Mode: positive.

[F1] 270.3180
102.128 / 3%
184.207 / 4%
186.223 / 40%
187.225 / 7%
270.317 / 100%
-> By mass alone: 102.128 C6H16N+. Candidate ion formulas, none certain: C18H40N+, score 0.36. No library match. Eluted at 543 s.

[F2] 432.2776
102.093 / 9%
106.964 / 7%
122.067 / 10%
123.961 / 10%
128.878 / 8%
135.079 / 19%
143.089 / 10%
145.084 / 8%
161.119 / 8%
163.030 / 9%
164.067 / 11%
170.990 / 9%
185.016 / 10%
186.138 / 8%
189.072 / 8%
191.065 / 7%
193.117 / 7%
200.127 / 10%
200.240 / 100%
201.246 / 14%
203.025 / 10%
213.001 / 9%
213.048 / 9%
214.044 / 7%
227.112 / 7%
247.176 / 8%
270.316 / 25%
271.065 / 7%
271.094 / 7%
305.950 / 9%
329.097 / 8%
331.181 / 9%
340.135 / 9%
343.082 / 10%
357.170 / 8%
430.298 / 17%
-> By mass alone: 102.093 C5H12NO+. Candidate ion formulas, none certain: C22H42NO5S+, score 0.16. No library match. Eluted at 538 s.

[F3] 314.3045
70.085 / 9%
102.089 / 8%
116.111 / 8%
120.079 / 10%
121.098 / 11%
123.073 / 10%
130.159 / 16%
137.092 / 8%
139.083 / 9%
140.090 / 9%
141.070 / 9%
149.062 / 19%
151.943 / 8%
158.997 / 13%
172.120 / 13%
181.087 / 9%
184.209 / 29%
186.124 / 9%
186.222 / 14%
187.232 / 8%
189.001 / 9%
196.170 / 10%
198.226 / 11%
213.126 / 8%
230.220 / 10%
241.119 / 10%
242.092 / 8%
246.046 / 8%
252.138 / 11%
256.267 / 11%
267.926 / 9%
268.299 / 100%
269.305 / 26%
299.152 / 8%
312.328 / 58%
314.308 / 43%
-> Best ion formula, uncertain: C19H40NO2+. Eluted at 575 s.

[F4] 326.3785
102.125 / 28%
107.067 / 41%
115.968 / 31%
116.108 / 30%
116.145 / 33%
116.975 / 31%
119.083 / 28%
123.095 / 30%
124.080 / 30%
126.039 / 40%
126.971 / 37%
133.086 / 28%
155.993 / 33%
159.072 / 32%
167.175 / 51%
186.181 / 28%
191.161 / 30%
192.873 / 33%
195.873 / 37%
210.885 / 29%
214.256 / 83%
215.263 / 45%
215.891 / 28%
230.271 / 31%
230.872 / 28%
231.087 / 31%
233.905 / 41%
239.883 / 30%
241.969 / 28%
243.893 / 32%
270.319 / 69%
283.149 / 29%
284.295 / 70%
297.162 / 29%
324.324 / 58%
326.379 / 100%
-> Best ion formula, uncertain: C22H48N+. This scan alone may not settle the call. Some main peaks are unassigned, so the spectrum may be mixed. Eluted at 590 s.

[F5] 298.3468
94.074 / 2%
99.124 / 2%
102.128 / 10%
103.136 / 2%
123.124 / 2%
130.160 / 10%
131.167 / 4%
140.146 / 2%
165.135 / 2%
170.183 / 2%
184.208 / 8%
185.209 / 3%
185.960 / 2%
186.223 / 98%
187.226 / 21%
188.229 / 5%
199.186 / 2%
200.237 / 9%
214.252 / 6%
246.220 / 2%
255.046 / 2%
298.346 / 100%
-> Best ion formula, uncertain: C20H44N+. Likely class: Organonitrogen compounds. This scan alone may not settle the call. Eluted at 604 s.
Peak formulas, by exact mass: 102.128 C6H16N+; 130.160 C8H20N+; 184.208 C12H26N+; 186.223 C12H28N+; 200.237 C13H30N+; 214.252 C14H32N+; 298.346 C20H44N+ precursor

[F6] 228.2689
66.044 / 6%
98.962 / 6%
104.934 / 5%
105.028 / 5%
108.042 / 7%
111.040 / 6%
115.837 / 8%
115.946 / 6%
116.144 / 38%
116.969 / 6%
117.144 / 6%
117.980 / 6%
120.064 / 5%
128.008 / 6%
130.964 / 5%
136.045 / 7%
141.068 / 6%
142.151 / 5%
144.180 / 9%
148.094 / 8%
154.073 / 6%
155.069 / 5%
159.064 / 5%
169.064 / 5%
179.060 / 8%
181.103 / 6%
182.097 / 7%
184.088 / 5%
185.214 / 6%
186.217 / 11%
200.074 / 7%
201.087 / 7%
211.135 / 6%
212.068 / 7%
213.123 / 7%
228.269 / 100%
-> Best ion formula, uncertain: C15H34N+. Eluted at 596 s.

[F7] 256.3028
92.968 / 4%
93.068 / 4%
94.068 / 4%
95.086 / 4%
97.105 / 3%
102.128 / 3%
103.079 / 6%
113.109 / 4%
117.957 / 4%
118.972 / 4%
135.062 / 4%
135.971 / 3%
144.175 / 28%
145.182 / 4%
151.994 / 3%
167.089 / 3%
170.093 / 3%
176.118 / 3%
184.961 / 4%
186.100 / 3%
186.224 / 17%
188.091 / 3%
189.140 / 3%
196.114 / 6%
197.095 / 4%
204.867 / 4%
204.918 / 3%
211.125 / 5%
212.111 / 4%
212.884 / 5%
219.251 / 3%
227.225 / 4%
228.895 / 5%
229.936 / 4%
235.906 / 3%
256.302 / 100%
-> By mass alone: 144.175 C9H22N+, 102.128 C6H16N+. No formula scored well. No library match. Eluted at 526 s.

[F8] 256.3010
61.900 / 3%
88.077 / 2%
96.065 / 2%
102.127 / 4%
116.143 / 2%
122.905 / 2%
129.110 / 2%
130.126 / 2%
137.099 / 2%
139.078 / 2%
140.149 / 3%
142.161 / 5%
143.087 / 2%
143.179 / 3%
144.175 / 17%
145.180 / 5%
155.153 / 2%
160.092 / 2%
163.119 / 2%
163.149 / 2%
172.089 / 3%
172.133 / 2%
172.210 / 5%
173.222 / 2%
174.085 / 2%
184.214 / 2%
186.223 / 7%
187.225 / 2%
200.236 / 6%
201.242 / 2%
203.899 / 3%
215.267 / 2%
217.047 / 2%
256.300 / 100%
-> Best ion formula, uncertain: C17H38N+. Eluted at 591 s.

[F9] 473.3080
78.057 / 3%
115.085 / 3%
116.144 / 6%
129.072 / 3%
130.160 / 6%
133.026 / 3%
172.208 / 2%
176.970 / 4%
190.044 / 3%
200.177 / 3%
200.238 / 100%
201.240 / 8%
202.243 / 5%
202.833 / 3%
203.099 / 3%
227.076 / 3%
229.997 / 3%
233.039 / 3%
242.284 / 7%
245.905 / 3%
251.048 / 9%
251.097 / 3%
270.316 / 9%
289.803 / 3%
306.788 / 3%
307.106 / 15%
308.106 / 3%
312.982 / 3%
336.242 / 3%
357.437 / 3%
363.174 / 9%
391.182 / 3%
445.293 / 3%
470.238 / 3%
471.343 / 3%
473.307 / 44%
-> By mass alone: 130.160 C8H20N+, 116.144 C7H18N+. No formula scored well. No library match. Eluted at 603 s.

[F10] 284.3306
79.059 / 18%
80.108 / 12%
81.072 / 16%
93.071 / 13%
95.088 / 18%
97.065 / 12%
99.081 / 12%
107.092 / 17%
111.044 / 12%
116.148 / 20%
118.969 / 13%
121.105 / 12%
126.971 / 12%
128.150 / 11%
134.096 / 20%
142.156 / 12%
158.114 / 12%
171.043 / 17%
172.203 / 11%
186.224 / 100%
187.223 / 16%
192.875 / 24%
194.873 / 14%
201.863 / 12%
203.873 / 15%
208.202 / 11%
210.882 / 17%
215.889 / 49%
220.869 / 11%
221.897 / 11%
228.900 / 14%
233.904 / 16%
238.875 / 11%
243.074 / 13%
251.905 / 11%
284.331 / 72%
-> Best ion formula, uncertain: C19H42N+. Some main peaks are unassigned, so the spectrum may be mixed. Eluted at 555 s.

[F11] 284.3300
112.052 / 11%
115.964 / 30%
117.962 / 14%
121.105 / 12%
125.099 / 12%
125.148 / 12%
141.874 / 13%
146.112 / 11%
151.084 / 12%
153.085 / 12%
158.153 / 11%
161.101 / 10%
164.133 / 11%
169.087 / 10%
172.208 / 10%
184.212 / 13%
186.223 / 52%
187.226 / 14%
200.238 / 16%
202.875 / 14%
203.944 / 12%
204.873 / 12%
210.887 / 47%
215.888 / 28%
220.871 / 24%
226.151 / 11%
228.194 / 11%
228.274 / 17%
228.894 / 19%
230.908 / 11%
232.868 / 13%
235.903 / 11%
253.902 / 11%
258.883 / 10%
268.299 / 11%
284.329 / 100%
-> Best ion formula, uncertain: C19H42N+. This scan alone may not settle the call. Some main peaks are unassigned, so the spectrum may be mixed. Eluted at 587 s.

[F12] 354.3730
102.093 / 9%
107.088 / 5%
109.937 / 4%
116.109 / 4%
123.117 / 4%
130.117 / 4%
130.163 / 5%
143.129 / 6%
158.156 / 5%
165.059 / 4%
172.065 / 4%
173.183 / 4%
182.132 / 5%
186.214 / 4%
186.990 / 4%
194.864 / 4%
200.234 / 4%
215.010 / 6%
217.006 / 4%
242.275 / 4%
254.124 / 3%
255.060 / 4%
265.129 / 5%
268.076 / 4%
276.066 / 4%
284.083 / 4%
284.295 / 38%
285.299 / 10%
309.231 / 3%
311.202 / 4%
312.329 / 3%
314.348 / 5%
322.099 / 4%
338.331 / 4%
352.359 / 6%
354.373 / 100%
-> Ion C23H48NO+, likely [M+H]+ of C23H47NO; structure open. Eluted at 590 s.

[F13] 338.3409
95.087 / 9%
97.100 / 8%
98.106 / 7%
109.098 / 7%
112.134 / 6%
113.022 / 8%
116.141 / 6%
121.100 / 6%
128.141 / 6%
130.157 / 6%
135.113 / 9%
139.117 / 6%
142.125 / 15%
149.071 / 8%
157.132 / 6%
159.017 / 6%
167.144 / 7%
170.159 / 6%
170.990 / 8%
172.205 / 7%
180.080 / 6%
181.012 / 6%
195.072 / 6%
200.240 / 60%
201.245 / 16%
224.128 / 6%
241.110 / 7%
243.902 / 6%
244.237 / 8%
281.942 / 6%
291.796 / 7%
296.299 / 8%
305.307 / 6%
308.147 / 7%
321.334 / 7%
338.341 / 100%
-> By mass alone: 172.205 C11H26N+, 97.100 C7H13+, 95.087 C7H11+. Candidate ion formulas, none certain: C22H44NO+, score 0.18. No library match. Eluted at 602 s.

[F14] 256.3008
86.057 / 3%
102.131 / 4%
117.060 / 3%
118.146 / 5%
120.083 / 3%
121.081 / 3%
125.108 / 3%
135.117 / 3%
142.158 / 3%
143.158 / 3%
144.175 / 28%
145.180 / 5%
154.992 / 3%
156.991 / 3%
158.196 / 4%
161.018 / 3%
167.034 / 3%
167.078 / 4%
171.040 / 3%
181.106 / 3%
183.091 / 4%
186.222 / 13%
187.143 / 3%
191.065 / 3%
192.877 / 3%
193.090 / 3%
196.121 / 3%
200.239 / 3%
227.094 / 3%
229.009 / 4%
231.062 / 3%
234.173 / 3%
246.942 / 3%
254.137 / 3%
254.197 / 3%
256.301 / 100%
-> Best ion formula, uncertain: C17H38N+. Eluted at 559 s.

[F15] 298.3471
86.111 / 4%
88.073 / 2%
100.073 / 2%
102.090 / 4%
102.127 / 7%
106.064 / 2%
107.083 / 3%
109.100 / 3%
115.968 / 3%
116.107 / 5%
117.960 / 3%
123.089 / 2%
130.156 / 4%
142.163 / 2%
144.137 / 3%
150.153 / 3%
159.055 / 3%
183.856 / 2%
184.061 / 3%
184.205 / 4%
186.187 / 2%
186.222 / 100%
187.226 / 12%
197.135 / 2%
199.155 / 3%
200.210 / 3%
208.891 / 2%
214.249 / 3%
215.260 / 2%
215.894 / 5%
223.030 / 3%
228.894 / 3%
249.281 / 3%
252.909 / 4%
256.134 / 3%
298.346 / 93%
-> Best ion formula, uncertain: C20H44N+. This scan alone may not settle the call. Eluted at 542 s.
Peak formulas, by exact mass: 102.127 C6H16N+; 186.222 C12H28N+; 298.346 C20H44N+ precursor

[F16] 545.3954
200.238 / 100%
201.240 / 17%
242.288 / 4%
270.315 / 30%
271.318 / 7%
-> Candidate ion formulas, none certain: C32H53N2O5+, score 0.09. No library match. Eluted at 620 s.

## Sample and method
Source given for the study: environmental samples
Instrument: maXis
Study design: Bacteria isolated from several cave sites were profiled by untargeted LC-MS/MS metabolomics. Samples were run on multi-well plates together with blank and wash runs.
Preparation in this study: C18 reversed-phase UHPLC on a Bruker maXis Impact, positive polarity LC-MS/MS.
Material: bacterial isolate
Setting: cave
Study: Cave Bacteria Metabolic Profiling
Repository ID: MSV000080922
